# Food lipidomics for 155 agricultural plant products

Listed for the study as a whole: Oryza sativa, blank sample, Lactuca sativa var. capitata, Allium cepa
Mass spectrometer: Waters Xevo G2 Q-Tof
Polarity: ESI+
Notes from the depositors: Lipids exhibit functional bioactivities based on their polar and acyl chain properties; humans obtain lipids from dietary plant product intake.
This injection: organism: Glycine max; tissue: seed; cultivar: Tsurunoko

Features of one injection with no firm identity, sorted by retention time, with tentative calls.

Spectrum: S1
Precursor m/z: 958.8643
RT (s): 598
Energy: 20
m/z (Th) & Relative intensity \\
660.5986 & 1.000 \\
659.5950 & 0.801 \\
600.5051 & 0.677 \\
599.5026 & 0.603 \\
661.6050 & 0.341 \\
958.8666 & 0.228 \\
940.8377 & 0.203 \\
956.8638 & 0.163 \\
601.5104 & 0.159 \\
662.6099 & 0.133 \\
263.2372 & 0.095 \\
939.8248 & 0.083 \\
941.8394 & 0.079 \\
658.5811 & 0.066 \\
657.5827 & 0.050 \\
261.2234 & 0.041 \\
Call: Ion formula C61H114NO6+; adduct and structure open. Likely class: Glycerolipids. The selected precursor is its M+2 isotope peak.

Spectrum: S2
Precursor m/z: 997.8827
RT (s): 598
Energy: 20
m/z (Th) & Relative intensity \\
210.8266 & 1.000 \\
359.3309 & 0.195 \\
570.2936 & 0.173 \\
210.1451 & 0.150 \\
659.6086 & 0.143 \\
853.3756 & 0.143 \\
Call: Ion formula C63H117N2O6+; adduct and structure open. Another ion of the same compound would help confirm this. Much of the strong signal is not assigned to this ion.

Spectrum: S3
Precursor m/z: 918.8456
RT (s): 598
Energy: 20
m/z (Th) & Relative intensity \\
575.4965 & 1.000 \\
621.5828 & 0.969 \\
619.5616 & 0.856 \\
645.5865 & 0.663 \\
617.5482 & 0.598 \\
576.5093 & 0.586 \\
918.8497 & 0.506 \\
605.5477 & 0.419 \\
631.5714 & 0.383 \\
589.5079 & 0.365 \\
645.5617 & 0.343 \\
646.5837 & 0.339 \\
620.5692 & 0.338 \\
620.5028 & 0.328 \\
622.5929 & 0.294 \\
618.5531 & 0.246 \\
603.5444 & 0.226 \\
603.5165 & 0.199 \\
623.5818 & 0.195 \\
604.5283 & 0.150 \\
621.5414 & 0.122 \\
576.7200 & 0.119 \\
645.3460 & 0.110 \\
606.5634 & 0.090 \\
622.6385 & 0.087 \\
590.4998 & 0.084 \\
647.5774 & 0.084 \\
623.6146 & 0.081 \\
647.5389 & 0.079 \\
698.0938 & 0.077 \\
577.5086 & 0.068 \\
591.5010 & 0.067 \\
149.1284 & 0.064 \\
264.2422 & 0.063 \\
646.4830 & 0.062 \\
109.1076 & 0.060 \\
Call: Ion formula C58H112NO6+; adduct and structure open. Likely class: Glycerolipids.
Annotated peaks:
  576.5093 C37H68O4+•
  589.5079 C37H67NO4+•
  591.5010 C37H67O5+
  604.5283 C38H70NO4+
  605.5477 C39H73O4+
  617.5482 C40H73O4+
  619.5616 C40H75O4+
  620.5028 C38H68O6+•
  621.5414 C39H73O5+
  621.5828 C40H77O4+
  645.5865 C42H77O4+
  918.8497 C58H112NO6+ (precursor)

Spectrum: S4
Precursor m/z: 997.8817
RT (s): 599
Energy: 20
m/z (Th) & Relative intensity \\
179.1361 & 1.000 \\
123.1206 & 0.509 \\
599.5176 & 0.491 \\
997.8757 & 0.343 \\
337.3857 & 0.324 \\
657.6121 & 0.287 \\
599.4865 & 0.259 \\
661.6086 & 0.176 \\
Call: Best ion formula, uncertain: C63H117N2O6+. Another ion of the same compound would help confirm this.

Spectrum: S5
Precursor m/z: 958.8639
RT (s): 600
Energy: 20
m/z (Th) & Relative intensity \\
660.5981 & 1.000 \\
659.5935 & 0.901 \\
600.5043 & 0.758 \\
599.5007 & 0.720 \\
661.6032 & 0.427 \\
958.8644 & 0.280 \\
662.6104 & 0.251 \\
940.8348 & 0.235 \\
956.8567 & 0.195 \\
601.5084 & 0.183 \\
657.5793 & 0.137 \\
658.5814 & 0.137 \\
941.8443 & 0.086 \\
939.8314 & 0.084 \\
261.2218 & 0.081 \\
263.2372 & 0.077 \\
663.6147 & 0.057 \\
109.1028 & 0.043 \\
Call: Ion formula C61H114NO6+; adduct and structure open. Likely class: Glycerolipids. The selected precursor is its M+2 isotope peak.

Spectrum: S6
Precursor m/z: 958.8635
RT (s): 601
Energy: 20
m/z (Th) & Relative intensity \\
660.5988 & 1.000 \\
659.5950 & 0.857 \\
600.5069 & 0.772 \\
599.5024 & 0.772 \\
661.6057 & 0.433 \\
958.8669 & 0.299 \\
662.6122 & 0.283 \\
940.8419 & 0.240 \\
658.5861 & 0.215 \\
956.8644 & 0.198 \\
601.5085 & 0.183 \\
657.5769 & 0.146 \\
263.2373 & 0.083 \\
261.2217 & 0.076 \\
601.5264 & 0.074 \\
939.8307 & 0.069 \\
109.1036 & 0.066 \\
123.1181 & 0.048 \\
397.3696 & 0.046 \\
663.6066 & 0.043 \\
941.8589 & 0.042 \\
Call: Ion formula C61H114NO6+; adduct and structure open. Likely class: Glycerolipids. The selected precursor is its M+2 isotope peak.

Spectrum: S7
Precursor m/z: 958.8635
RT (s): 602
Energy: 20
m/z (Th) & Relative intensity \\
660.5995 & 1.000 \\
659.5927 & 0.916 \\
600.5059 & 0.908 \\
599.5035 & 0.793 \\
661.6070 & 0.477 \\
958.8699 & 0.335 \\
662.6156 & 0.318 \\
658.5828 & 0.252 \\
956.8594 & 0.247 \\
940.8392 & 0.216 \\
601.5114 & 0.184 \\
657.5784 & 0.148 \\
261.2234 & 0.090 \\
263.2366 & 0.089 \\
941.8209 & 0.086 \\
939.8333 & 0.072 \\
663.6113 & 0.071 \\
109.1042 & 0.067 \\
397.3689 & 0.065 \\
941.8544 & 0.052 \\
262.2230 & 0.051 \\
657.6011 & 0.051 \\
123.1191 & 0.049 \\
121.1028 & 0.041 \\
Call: Ion formula C61H114NO6+; adduct and structure open. The selected precursor is its M+2 isotope peak.

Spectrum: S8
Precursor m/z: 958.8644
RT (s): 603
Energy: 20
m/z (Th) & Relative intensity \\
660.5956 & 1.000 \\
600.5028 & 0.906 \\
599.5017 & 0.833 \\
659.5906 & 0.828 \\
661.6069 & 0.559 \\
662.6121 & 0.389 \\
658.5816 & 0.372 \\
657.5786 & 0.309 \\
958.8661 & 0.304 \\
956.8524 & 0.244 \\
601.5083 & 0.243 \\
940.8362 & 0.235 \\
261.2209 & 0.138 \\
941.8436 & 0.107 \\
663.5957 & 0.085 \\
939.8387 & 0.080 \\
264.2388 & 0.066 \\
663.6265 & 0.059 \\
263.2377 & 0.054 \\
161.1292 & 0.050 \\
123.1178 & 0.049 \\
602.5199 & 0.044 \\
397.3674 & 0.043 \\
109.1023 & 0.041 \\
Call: Ion formula C61H114NO6+; adduct and structure open. Likely class: Glycerolipids. The selected precursor is its M+2 isotope peak.

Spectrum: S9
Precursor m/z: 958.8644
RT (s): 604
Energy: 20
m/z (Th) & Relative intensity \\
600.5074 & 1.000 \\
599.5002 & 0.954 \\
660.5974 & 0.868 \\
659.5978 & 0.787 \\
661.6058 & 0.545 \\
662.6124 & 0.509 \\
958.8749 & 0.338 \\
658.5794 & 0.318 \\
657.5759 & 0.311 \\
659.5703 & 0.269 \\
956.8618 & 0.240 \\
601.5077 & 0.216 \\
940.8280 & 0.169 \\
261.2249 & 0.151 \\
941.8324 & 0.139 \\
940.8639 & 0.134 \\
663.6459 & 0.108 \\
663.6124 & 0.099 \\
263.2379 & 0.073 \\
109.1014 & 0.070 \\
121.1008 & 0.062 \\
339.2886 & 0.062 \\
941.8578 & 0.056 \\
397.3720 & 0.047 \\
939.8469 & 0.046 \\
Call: Ion formula C61H114NO6+; adduct and structure open. Likely class: Glycerolipids. The selected precursor is its M+2 isotope peak.

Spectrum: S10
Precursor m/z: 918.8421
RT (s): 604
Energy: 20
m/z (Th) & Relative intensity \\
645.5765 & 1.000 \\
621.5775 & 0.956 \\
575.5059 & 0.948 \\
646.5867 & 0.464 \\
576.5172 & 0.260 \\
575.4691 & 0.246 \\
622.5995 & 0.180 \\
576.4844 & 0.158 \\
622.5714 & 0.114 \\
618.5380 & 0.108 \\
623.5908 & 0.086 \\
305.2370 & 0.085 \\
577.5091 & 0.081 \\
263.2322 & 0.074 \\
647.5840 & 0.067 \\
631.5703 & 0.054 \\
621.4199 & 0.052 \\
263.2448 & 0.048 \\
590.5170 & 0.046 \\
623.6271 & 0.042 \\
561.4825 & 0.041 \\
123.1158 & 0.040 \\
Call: Ion formula C58H112NO6+; adduct and structure open. Likely class: Glycerolipids.
Annotated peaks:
  123.1158 C9H15+
  575.5059 C37H67O4+
  576.5172 C33H70NO6+
  590.5170 C37H68NO4+
  621.5775 C40H77O4+
  631.5703 C41H75O4+
  646.5867 C42H78O4+•

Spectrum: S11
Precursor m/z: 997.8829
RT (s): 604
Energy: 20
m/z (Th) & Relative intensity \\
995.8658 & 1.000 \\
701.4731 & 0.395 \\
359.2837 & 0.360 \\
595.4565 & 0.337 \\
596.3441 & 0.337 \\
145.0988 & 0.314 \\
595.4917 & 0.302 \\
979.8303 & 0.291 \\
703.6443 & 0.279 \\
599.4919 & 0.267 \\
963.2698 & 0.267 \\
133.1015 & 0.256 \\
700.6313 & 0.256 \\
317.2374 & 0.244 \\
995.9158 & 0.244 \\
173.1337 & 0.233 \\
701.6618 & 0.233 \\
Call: Best ion formula, uncertain: C63H117N2O6+. Another ion of the same compound would help confirm this.

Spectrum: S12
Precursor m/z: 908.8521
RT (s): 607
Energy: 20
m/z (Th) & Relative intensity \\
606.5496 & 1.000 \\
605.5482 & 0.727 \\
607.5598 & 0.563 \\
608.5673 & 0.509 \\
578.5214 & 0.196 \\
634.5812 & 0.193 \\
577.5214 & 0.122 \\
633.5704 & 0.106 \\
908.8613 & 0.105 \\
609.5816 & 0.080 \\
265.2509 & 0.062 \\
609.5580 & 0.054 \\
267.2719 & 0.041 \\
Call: Best ion formula, uncertain: C57H112NO6+. Likely class: Glycerolipids. The selected precursor is its M+2 isotope peak.

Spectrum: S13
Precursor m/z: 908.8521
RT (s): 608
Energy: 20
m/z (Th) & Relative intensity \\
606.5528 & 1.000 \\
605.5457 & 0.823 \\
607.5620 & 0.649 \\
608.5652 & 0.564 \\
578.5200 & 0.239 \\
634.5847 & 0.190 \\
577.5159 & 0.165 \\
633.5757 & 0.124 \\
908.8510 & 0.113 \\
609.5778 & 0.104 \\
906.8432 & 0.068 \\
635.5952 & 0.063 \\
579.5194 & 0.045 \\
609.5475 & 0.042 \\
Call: Ion formula C57H112NO6+; adduct and structure open. The selected precursor is its M+2 isotope peak.

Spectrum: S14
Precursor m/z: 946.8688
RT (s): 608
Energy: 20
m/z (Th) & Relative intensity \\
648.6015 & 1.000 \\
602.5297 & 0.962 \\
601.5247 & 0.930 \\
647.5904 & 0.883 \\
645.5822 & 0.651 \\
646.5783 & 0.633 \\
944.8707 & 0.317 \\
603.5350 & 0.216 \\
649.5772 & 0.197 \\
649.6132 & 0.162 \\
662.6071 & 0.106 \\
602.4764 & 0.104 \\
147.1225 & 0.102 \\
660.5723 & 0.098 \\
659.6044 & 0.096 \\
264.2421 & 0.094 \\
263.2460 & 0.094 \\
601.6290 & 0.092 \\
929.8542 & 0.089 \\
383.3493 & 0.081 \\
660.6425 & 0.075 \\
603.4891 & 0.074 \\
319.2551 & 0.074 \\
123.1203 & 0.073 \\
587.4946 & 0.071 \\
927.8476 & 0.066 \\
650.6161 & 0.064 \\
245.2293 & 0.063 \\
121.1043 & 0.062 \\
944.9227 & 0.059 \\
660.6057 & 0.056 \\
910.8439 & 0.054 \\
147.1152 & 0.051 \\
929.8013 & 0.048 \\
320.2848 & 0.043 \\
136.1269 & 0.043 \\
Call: Ion formula C60H114NO6+; adduct and structure open. Likely class: Glycerolipids. The selected precursor is its M+2 isotope peak.

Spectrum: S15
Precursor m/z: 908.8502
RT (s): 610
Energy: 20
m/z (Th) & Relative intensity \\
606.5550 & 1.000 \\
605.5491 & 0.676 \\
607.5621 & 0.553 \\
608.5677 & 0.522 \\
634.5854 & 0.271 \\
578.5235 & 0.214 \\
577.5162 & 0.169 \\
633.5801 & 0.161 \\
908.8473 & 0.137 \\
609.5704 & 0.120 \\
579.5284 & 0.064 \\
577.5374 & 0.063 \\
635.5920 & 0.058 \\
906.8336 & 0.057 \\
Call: Best ion formula, uncertain: C57H112NO6+.

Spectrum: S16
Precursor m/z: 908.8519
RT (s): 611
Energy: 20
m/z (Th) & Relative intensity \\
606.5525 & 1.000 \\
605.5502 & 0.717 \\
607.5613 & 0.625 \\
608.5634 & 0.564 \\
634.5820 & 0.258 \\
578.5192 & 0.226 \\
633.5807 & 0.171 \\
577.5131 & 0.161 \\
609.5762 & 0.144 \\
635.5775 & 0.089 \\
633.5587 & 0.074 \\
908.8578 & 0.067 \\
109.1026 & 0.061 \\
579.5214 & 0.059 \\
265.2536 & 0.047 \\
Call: Ion formula C57H112NO6+; adduct and structure open. The selected precursor is its M+2 isotope peak.
